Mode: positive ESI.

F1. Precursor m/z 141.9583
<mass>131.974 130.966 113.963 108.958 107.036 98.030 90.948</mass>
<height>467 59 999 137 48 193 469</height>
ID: Reads as inorganic or metal-containing ion. RT = 37 s

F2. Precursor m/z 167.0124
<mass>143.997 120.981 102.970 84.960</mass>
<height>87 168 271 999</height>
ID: Reads as inorganic or metal-containing ion. RT = 27 s

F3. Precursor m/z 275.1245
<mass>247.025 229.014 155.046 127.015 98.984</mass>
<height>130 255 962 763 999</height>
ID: Ion formula probably C11H19N2O6+. A better scan would help confirm this. RT = 29 s

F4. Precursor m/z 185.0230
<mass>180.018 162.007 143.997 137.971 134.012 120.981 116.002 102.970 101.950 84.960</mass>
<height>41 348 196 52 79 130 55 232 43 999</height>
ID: Likely calcium adduct ion: CaC5H9N2O3+. RT = 21 s

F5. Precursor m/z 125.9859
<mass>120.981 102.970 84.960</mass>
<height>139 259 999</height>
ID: Likely calcium adduct ion: CaC3H4NO2+. RT = 35 s

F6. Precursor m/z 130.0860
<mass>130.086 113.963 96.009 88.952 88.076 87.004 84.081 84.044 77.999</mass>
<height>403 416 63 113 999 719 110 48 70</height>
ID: Ion C6H12NO2+, likely [M+H]+ of C6H11NO2; structure open. RT = 49 s

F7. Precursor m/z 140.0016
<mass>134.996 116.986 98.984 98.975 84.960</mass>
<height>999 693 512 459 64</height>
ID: Reads as inorganic or metal-containing ion. RT = 23 s

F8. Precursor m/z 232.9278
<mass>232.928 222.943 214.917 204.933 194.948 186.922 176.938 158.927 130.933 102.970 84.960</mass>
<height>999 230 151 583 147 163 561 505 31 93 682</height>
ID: Reads as inorganic or metal-containing ion. RT = 19 s

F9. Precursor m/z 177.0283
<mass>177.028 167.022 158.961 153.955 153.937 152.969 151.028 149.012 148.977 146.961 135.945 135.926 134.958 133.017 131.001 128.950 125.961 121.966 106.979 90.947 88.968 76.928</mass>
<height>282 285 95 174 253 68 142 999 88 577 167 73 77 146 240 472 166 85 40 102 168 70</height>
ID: Reads as inorganic or metal-containing ion. A better scan would help confirm this. RT = 34 s

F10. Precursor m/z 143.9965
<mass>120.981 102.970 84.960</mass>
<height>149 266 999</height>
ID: Likely calcium adduct ion: CaC3H6NO3+. RT = 32 s

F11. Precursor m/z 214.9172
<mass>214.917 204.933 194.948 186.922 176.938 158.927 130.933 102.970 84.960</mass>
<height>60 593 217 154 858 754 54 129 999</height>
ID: Reads as inorganic or metal-containing ion. RT = 19 s

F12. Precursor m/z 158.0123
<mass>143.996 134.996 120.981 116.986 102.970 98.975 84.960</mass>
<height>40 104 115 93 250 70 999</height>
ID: Likely calcium adduct ion: CaC4H8NO3+. RT = 20 s

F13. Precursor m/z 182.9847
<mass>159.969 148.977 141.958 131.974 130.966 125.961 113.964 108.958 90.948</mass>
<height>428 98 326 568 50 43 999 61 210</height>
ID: Reads as inorganic or metal-containing ion. RT = 36 s

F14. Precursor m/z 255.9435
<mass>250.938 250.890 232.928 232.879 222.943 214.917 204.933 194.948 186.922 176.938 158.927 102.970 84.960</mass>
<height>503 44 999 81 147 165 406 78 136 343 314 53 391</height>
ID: Reads as inorganic or metal-containing ion. RT = 19 s

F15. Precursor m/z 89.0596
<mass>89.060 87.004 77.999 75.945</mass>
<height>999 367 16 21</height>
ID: Ion formula probably C4H9O2+. A better scan would help confirm this. RT = 41 s

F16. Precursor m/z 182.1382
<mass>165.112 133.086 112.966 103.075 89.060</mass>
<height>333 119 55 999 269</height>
<assignment>"C7H17O4+ (NH3 lost)" "C6H13O3+ (CH7NO lost)" "" "C5H11O2+ (piece *CCOCCOC)" "C4H9O2+ (C3H11NO2 lost)"</assignment>
ID: [M+NH4]+ of C7H16O4, probably Triethylene glycol monomethyl ether, COCCOCCOCCO. Likely class: Organooxygen compounds. RT = 39 s.
Structure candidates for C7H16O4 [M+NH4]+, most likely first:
- Triethylene glycol monomethyl ether, COCCOCCOCCO 0.80
- other 0.20

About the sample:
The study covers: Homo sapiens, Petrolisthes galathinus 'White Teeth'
Mass spectrometer: Q Exactive
Method: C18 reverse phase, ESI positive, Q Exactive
Extract: methanol-water (1:1)
Study: phase2 1000 teeth
Tags: Teeth, Stains
